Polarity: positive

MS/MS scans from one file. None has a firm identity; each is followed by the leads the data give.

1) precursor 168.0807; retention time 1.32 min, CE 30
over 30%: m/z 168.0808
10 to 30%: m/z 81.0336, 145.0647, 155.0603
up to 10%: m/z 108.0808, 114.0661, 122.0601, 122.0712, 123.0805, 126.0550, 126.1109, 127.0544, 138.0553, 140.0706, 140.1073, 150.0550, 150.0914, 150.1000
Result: Ion formula C12H10N+; adduct and structure open. Possibly formed in the source.

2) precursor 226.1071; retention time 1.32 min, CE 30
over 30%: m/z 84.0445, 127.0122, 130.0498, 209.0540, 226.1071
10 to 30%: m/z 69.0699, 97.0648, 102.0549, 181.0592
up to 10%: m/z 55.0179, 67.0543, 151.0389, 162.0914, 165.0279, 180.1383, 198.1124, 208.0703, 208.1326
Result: Likely formula C11H15NO4 ([M+H]+, ion C11H16NO4+). Likely class: Carboxylic acids and derivatives.
Peaks:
  226.1071 C11H16NO4+ (precursor)
  198.1124 C10H16NO3+ (loss of CO)
  162.0914 C10H12NO+ (loss of CH2O2 + H2O)
  151.0389 C8H7O3+ (loss of C3H9NO)
  130.0498 C5H8NO3+ (loss of C6H8O)
  102.0549 C4H8NO2+
  97.0648 C6H9O+
  84.0445 C4H6NO+
  69.0699 C5H9+
  67.0543 C5H7+

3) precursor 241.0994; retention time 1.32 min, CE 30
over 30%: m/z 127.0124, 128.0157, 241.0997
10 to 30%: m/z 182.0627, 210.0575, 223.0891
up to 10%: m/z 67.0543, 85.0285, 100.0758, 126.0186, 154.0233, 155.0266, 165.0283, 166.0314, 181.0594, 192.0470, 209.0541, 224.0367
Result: Reads as iron adduct ion (FeC10H21N2O+).
